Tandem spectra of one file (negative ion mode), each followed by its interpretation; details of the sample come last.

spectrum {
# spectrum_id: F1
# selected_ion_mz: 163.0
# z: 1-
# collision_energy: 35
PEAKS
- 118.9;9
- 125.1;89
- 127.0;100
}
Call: Best ion formula, uncertain: C6H3Cl2O-. What was isolated is the M+2 isotope of that ion. Retention 2655 s.

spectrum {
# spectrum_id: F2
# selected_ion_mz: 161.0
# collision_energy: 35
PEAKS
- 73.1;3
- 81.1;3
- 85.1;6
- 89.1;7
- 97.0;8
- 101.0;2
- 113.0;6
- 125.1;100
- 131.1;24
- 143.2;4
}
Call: Composition C6H3Cl2O-; not identified further. This scan alone may not settle the call. Retention 2656 s.

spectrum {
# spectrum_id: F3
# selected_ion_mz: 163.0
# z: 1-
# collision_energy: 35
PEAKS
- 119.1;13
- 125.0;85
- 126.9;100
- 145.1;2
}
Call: Best ion formula, uncertain: C6H3Cl2O-. What was isolated is the M+2 isotope of that ion. Retention 2657 s.

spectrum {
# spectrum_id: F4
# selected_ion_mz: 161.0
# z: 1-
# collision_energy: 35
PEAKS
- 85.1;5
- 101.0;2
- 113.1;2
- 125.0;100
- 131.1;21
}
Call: Composition C6H3Cl2O-; not identified further. This scan alone may not settle the call. Retention 2658 s.

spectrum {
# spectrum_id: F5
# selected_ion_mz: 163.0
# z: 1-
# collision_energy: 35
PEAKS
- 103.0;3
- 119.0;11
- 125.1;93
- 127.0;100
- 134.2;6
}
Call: Best ion formula, uncertain: C6H3Cl2O-. What was isolated is the M+2 isotope of that ion. Retention 2658 s.

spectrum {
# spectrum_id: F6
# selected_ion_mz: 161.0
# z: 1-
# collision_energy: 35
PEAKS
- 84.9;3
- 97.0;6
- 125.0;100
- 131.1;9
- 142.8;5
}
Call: Reads as inorganic or metal-containing ion. Confidence 0.65. Retention 2660 s.

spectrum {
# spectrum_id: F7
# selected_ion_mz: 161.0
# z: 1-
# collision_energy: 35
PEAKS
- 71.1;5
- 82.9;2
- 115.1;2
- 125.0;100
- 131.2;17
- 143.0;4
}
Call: Best ion formula, uncertain: C6H3Cl2O-. Possibly formed in the source. Retention 2661 s.

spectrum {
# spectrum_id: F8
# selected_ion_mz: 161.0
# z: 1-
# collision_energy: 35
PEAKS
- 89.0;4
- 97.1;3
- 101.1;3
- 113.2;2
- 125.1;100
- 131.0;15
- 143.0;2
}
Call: Best ion formula, uncertain: C6H3Cl2O-. Possibly formed in the source. Retention 2663 s.

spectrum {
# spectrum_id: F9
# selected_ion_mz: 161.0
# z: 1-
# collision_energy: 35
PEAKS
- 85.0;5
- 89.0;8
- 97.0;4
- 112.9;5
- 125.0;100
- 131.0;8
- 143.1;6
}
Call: Best ion formula, uncertain: C6H3Cl2O-. This scan alone may not settle the call. Retention 2665 s.

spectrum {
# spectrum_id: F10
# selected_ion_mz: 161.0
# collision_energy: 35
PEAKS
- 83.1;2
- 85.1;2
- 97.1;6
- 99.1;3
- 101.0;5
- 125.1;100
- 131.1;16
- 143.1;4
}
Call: Best ion formula, uncertain: C6H3Cl2O-. This scan alone may not settle the call. Retention 2667 s.

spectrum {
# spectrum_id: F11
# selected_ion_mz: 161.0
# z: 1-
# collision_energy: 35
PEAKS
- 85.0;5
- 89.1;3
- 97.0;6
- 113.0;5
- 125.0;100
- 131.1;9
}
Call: Best ion formula, uncertain: C6H3Cl2O-. This scan alone may not settle the call. Retention 2668 s.

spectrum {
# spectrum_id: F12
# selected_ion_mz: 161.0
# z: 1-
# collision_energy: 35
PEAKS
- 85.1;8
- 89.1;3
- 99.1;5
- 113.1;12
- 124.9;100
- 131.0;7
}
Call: Best ion formula, uncertain: C6H3Cl2O-. This scan alone may not settle the call. Retention 2670 s.

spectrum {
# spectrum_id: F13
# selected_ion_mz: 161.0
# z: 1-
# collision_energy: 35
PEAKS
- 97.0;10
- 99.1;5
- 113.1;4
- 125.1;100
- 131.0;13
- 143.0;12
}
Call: Best ion formula, uncertain: C6H3Cl2O-. This scan alone may not settle the call. Retention 2672 s.

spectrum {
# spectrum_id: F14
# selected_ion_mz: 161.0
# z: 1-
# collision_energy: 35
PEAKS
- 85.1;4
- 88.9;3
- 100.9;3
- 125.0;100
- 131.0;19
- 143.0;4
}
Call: Best ion formula, uncertain: C6H3Cl2O-. This scan alone may not settle the call. Retention 2674 s.

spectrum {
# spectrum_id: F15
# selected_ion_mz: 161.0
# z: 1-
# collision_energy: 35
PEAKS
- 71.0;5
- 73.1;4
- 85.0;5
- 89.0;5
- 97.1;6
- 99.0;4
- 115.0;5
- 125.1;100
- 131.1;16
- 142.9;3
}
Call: Best ion formula, uncertain: C6H3Cl2O-. This scan alone may not settle the call. Retention 2675 s.

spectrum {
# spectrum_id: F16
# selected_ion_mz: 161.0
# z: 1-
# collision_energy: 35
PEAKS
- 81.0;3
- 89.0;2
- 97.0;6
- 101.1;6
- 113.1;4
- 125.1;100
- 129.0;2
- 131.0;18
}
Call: Best ion formula, uncertain: C6H3Cl2O-. This scan alone may not settle the call. Retention 2677 s.

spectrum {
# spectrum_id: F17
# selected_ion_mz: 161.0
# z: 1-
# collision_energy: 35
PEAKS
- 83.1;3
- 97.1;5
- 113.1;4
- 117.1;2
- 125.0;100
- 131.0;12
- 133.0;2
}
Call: Composition C6H3Cl2O-; not identified further. This scan alone may not settle the call. Retention 2679 s.

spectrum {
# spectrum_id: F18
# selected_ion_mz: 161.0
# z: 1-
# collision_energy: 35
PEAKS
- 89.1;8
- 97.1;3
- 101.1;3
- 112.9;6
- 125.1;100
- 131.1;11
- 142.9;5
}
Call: Composition C6H3Cl2O-; not identified further. This scan alone may not settle the call. Retention 2681 s.

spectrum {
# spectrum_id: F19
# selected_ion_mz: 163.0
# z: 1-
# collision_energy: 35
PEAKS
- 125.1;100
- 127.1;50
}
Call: Best ion formula, uncertain: C6H3Cl2O-. What was isolated is the M+2 isotope of that ion. Retention 2681 s.

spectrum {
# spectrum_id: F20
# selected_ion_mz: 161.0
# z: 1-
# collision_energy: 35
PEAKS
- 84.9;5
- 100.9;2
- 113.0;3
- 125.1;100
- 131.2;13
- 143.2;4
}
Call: Composition C6H3Cl2O-; not identified further. Possibly formed in the source. Retention 2683 s.

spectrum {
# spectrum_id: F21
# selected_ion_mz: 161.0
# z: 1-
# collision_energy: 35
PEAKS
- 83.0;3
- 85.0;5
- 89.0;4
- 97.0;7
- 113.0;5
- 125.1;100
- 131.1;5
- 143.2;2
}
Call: Best ion formula, uncertain: C6H3Cl2O-. Possibly formed in the source. Retention 2684 s.

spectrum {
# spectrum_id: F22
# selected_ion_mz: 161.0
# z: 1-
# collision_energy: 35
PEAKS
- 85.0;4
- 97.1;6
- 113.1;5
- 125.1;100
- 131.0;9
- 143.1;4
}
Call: Best ion formula, uncertain: C6H3Cl2O-. Possibly formed in the source. Retention 2686 s.

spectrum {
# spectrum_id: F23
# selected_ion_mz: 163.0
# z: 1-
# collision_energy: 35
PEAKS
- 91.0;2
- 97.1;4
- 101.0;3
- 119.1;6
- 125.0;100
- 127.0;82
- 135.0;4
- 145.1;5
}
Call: Best ion formula, uncertain: C6H3Cl2O-. What was isolated is the M+2 isotope of that ion. Retention 2687 s.

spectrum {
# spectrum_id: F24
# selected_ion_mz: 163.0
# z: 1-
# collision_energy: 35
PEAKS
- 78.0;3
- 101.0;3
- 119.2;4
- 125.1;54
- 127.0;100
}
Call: Best ion formula, uncertain: C6H3Cl2O-. What was isolated is the M+2 isotope of that ion. Retention 2688 s.

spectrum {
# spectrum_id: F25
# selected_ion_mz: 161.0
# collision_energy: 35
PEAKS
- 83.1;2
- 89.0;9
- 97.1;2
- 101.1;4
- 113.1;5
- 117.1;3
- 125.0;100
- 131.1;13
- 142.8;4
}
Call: Composition C6H3Cl2O-; not identified further. Possibly formed in the source. Retention 2690 s.

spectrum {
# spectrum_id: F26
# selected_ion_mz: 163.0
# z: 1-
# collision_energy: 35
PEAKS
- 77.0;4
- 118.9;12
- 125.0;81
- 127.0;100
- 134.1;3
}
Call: Best ion formula, uncertain: C6H3Cl2O-. What was isolated is the M+2 isotope of that ion. Retention 2690 s.

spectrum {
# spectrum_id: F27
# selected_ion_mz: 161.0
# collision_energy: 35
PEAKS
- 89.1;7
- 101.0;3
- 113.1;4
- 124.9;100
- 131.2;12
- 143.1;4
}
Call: Composition C6H3Cl2O-; not identified further. Possibly formed in the source. Retention 2691 s.

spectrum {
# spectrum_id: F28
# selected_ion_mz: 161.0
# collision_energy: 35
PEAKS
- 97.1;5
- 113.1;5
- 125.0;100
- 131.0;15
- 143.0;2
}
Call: Composition C6H3Cl2O-; not identified further. Possibly formed in the source. Retention 2693 s.

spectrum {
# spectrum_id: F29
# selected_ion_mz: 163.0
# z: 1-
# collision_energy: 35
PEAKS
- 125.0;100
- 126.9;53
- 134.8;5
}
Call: Best ion formula, uncertain: C6H3Cl2O-. What was isolated is the M+2 isotope of that ion. Retention 2694 s.

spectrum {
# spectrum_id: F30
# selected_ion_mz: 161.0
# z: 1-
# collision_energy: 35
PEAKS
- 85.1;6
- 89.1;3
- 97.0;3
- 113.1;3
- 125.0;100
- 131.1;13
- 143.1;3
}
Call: Best ion formula, uncertain: C6H3Cl2O-. Possibly formed in the source. Retention 2695 s.

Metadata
Listed for the study as a whole: Jatropha curcas, blank sample
Instrument: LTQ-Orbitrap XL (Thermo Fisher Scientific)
This injection: isolate: KDRI2022_SE15_JC0004; tissue: fruit; dev stage: stage 4; organism: Jatropha curcas
Study: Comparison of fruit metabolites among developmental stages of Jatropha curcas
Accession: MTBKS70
